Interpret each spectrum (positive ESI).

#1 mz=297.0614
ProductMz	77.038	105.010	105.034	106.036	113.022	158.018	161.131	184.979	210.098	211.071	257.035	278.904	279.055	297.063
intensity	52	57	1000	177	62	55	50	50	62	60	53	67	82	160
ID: C13H13O8+; most likely C13H12O8 as [M+H]+. No structure assigned. This scan alone may not settle the call. Retention 1.2 min.
Possible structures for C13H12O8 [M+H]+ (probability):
- 2-(2-benzoyloxy-2-oxoethyl)-2-hydroxybutanedioic acid, O=C(O)CC(O)(CC(=O)OC(=O)c1ccccc1)C(=O)O: 0.08
- 2-benzoyloxypropane-1,2,3-tricarboxylic acid, O=C(O)CC(CC(=O)O)(OC(=O)c1ccccc1)C(=O)O: 0.05
- not listed: 0.87
Peak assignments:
- 297.063 C13H13O8+ (precursor)
- 105.034 C7H5O+
- 77.038 C6H5+

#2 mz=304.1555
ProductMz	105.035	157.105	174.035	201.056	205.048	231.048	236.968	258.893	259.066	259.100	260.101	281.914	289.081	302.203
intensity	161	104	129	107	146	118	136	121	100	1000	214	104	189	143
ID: Tentative composition C17H22NO4+. This scan alone may not settle the call. Some main peaks are unassigned, so the spectrum may be mixed. Retention 1.2 min.

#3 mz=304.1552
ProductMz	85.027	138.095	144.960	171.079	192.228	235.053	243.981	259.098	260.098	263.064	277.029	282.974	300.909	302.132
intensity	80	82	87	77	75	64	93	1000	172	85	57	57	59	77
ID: Tentative composition C17H22NO4+. Retention 1.2 min.
Peak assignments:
- 259.098 C15H15O4+
- 171.079 C12H11O+
- 85.027 C4H5O2+

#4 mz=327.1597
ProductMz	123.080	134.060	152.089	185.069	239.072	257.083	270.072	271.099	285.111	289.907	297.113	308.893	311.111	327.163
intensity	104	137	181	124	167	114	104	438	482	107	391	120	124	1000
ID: Neutral losses: C3H6 to 285.111, C4H8 to 271.099. Retention 1.2 min.

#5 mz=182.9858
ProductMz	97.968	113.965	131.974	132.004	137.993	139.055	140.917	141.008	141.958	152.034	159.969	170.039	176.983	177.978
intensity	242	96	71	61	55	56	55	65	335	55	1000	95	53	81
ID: Reads as inorganic or metal-containing ion. Retention 1.2 min.

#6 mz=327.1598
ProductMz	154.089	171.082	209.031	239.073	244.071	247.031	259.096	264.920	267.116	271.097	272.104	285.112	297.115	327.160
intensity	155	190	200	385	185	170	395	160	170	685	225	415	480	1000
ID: C20H23O4+; most likely C20H22O4 as [M+H]+. No structure assigned. Retention 1.3 min.

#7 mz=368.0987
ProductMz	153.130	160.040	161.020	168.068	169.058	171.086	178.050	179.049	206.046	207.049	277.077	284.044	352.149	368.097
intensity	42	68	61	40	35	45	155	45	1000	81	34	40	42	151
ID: C16H18NO9+; most likely C16H17NO9 as [M+H]+. No structure assigned. This scan alone may not settle the call. Retention 1.3 min.
Possible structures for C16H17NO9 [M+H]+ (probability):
- Xanthurenate-8-O-glucoside, O=C(O)c1cc(O)c2cccc(OC3OC(CO)C(O)C(O)C3O)c2n1: 0.15
- not listed: 0.85
Peak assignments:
- 368.097 C16H18NO9+ (precursor)
- 206.046 C10H8NO4+
- 179.049 C13H7O+
- 178.050 C9H8NO3+
- 160.040 C9H6NO2+

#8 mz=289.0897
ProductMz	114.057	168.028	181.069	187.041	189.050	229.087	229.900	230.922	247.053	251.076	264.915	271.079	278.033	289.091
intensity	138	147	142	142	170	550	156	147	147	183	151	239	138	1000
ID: Neutral losses: H2O to 271.079. Retention 1.3 min.

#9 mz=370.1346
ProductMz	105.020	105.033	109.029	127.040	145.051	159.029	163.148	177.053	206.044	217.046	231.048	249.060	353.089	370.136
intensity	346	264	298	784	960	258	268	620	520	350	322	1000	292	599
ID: Composition C13H24NO11+; not identified further. This scan alone may not settle the call. Retention 1.3 min.
Peak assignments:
- 370.136 C13H24NO11+ (precursor)
- 249.060 C9H13O8+
- 206.044 C10H8NO4+
- 177.053 C10H9O3+
- 159.029 C6H7O5+
- 145.051 C6H9O4+
- 127.040 C6H7O3+
- 109.029 C6H5O2+
- 105.033 C7H5O+

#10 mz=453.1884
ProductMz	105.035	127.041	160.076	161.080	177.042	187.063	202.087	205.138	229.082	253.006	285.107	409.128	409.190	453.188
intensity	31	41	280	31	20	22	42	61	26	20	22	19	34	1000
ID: C21H29N2O9+; most likely C21H28N2O9 as [M+H]+. No structure assigned. This scan alone may not settle the call. Retention 1.4 min.
Possible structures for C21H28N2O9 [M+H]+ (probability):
- CN(C)CCc1c[nH]c2ccc(OC3OC(COC(=O)CC(=O)O)C(O)C(O)C3O)cc12 (in silico): 0.10
- CN(C)CCc1c[nH]c2cccc(OC3OC(COC(=O)CC(=O)O)C(O)C(O)C3O)c12 (in silico): 0.05
- not listed: 0.85
Peak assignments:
- 453.188 C21H29N2O9+ (precursor)
- 285.107 C12H17N2O6+
- 229.082 C9H13N2O5+
- 202.087 C12H12NO2+
- 160.076 C10H10NO+

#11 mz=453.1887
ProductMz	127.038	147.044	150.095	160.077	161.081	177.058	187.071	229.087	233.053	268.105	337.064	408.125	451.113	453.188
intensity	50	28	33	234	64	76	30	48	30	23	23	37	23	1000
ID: C21H29N2O9+; most likely C21H28N2O9 as [M+H]+. No structure assigned. This scan alone may not settle the call. Retention 1.4 min.
Possible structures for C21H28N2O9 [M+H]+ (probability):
- CN(C)CCc1c[nH]c2ccc(OC3OC(COC(=O)CC(=O)O)C(O)C(O)C3O)cc12 (in silico): 0.10
- CN(C)CCc1c[nH]c2cccc(OC3OC(COC(=O)CC(=O)O)C(O)C(O)C3O)c12 (in silico): 0.05
- not listed: 0.85
Peak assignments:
- 453.188 C21H29N2O9+ (precursor)
- 408.125 C19H22NO9+
- 337.064 C14H13N2O8+
- 229.087 C14H13O3+
- 187.071 C7H11N2O4+
- 160.077 C10H10NO+
- 147.044 C9H7O2+
- 127.038 C6H7O3+

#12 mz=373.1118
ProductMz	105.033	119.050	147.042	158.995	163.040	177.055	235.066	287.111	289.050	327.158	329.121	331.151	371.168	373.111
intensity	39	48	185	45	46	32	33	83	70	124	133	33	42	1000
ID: Tentative composition C14H22NaO10+. This scan alone may not settle the call. Retention 1.4 min.

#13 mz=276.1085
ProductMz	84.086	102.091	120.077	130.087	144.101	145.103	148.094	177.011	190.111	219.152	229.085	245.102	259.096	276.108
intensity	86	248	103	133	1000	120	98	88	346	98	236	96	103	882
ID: Composition C11H18NO7+; not identified further. This scan alone may not settle the call. Retention 1.4 min.
Peak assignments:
- 276.108 C11H18NO7+ (precursor)
- 144.101 C7H14NO2+
- 130.087 C6H12NO2+
- 102.091 C5H12NO+

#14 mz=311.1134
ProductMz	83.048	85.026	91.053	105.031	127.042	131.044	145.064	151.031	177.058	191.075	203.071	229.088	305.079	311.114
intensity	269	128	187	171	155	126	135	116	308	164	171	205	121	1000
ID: Tentative composition C15H19O7+. This scan alone may not settle the call. Retention 1.4 min.

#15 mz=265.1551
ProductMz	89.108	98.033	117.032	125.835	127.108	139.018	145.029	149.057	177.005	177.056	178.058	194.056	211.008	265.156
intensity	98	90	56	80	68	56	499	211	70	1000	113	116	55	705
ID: Likely Feruloylputrescine, COc1cc(C=CC(=O)NCCCCN)ccc1O or a close isomer (C14H20N2O3, [M+H]+). Retention 1.4 min.
Possible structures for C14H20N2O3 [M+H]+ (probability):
- Feruloylputrescine, COc1cc(C=CC(=O)NCCCCN)ccc1O: 0.43
- COc1ccc(C=CC(=O)NCCCCN)cc1O: 0.10
- not listed: 0.47
Peak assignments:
- 265.156 C14H21N2O3+ (precursor)
- 177.056 C10H9O3+
- 145.029 C9H5O2+
- 89.108 C4H13N2+

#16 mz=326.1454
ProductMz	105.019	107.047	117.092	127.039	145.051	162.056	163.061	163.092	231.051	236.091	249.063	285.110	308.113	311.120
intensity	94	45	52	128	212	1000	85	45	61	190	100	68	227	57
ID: Composition C12H24NO9+; not identified further. This scan alone may not settle the call. Retention 1.5 min.

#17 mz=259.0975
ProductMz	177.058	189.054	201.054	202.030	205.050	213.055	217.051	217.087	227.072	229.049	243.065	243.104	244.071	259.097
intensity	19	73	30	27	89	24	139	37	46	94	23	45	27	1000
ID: C15H15O4+; most likely C15H14O4 as [M+H]+. No structure assigned. Retention 1.5 min.
Peak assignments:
- 259.097 C15H15O4+ (precursor)
- 243.065 C14H11O4+
- 229.049 C13H9O4+
- 227.072 C14H11O3+
- 217.087 C13H13O3+
- 217.051 C12H9O4+
- 213.055 C13H9O3+
- 205.050 C11H9O4+
- 201.054 C12H9O3+
- 189.054 C11H9O3+

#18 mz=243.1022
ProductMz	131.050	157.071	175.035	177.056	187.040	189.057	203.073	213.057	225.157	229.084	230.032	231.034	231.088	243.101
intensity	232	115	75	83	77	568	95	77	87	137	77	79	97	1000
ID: Tentative composition C15H15O3+. Retention 1.5 min.

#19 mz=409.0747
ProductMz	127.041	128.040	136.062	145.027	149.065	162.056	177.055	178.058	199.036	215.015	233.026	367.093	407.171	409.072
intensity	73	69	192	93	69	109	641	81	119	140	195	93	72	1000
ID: Tentative composition C16H18NaO11+. Retention 1.5 min.
Possible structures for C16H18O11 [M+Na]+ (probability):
- O-Feruloylgalactaric acid, COc1cc(C=CC(=O)OC(C(=O)O)C(O)C(O)C(O)C(=O)O)ccc1O: 0.20
- not listed: 0.80
Peak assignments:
- 409.072 C16H18NaO11+ (precursor)
- 233.026 C6H10NaO8+
- 215.015 C6H8NaO7+
- 199.036 C10H8NaO3+
- 177.055 C10H9O3+

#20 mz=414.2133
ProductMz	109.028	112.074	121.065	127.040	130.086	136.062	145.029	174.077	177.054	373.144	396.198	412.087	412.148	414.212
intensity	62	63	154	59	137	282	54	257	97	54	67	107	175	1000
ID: Unknown. Retention 1.5 min.

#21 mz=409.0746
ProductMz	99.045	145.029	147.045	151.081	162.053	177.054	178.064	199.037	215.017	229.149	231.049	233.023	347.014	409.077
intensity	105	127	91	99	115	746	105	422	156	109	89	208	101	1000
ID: Tentative composition C16H18NaO11+. Retention 1.5 min.
Possible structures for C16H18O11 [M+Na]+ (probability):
- O-Feruloylgalactaric acid, COc1cc(C=CC(=O)OC(C(=O)O)C(O)C(O)C(O)C(=O)O)ccc1O: 0.20
- not listed: 0.80
Peak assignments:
- 409.077 C16H18NaO11+ (precursor)
- 177.054 C10H9O3+
- 147.045 C9H7O2+
- 145.029 C9H5O2+
- 99.045 C5H7O2+

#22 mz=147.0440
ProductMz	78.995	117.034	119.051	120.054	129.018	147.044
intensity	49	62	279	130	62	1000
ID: Composition C9H7O2+; not identified further. Retention 1.5 min.

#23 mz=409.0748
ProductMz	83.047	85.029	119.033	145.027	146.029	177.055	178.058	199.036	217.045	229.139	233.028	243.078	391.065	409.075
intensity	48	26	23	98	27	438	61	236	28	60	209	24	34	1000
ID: Likely O-Feruloylgalactaric acid, COc1cc(C=CC(=O)OC(C(=O)O)C(O)C(O)C(O)C(=O)O)ccc1O (C16H18O11, [M+Na]+). Retention 1.5 min.
Possible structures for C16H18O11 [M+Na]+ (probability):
- O-Feruloylgalactaric acid, COc1cc(C=CC(=O)OC(C(=O)O)C(O)C(O)C(O)C(=O)O)ccc1O: 0.81
- not listed: 0.19
Peak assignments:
- 409.075 C16H18NaO11+ (precursor)
- 391.065 C16H16NaO10+
- 217.045 C10H10NaO4+
- 199.036 C10H8NaO3+
- 177.055 C10H9O3+ feruloyl acylium
- 119.033 C4H7O4+
- 85.029 C4H5O2+
- 83.047 C3H8NaO+

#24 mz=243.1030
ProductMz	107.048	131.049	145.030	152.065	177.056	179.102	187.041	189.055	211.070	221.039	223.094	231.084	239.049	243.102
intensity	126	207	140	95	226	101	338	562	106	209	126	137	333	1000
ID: Tentative composition C15H15O3+. This scan alone may not settle the call. Retention 1.5 min.

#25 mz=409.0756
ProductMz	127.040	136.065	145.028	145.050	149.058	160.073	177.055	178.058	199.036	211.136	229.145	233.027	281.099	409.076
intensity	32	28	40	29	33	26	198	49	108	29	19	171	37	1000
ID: C16H18NaO11+; most likely C16H18O11 as [M+Na]+. No structure assigned. Retention 1.5 min.
Possible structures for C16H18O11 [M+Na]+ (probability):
- O-Feruloylgalactaric acid, COc1cc(C=CC(=O)OC(C(=O)O)C(O)C(O)C(O)C(=O)O)ccc1O: 0.19
- not listed: 0.81
Peak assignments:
- 409.076 C16H18NaO11+ (precursor)
- 199.036 C10H8NaO3+
- 177.055 C10H9O3+
- 145.050 C6H9O4+
- 145.028 C9H5O2+

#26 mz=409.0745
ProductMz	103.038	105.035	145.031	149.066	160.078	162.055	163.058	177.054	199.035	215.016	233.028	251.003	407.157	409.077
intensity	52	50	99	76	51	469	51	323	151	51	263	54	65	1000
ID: Composition C16H18NaO11+; not identified further. This scan alone may not settle the call. Retention 1.6 min.

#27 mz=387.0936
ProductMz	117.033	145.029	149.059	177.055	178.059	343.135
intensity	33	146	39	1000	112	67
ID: [M+H]+ of C16H18O11; best candidate, uncertain: O-Feruloylgalactaric acid, COc1cc(C=CC(=O)OC(C(=O)O)C(O)C(O)C(O)C(=O)O)ccc1O. Retention 1.6 min.
Possible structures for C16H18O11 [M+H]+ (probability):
- O-Feruloylgalactaric acid, COc1cc(C=CC(=O)OC(C(=O)O)C(O)C(O)C(O)C(=O)O)ccc1O: 0.50
- not listed: 0.50
Peak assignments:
- 177.055 C10H9O3+
- 145.029 C9H5O2+

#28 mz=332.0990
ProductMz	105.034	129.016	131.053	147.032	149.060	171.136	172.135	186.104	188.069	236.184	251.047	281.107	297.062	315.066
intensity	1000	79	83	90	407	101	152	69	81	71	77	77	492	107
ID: C13H18NO9+; most likely C13H14O9 as [M+NH4]+. No structure assigned. This scan alone may not settle the call. Retention 1.6 min.
Possible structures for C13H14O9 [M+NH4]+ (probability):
- 2-benzoyloxy-3,4,5-trihydroxyhexanedioic acid, O=C(OC(C(=O)O)C(O)C(O)C(O)C(=O)O)c1ccccc1: 0.45
- O=C(OC(C(O)C(=O)O)C(O)C(O)C(=O)O)c1ccccc1 (in silico): 0.04
- not listed: 0.51
Peak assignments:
- 297.062 C13H13O8+
- 188.069 C11H10NO2+
- 149.060 C9H9O2+
- 105.034 C7H5O+

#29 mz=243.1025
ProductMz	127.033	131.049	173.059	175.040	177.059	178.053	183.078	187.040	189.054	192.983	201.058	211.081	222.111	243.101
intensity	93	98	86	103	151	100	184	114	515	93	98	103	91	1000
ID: Tentative composition C15H15O3+. Retention 1.6 min.

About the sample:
Species: Citrus sinensis
Instrument: maXis 4G
Preparation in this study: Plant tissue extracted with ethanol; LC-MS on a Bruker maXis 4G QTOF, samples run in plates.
Strain: Parson Brown
Genotype: rootstock: Sour Orange
Material: Leaf
Health: Survivor
Hlb disease rating: 2
Title: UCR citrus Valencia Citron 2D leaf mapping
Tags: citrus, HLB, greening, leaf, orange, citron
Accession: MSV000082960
